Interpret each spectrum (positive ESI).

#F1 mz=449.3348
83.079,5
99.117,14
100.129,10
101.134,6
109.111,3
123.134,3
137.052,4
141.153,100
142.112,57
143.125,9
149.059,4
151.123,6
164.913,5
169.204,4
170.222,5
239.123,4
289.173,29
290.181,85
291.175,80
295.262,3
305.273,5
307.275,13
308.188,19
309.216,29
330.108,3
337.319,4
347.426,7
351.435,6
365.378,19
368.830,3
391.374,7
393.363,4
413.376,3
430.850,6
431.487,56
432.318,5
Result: Low-mass fragments fit 151.123 C9H15N2+, 99.117 C7H15+. Retention time: 65.5 min.

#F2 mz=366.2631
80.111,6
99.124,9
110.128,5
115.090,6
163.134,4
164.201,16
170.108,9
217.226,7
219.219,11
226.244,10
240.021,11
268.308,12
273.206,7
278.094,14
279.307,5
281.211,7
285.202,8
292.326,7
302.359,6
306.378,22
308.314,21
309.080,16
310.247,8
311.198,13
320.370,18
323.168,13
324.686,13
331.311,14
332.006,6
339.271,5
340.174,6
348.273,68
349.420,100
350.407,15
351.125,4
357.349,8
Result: Best ion formula, uncertain: C21H36NO4+. This scan alone may not settle the call. Much of the strong signal is not assigned to this ion. Retention time: 65.2 min.

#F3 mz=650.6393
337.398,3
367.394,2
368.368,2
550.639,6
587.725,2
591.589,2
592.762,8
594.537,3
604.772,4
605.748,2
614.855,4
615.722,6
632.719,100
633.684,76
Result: Reads as inorganic or metal-containing ion. (p = 0.65). Retention time: 64.7 min.

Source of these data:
Organism or sample type: Homo sapiens
Mass spectrometer: LTQ Orbitrap Velos
Extract: MPLEx chloroform phase (lipids)
Material: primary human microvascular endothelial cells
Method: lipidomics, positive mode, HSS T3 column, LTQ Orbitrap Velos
Treatment: mock infection
Time: 48 h
Project: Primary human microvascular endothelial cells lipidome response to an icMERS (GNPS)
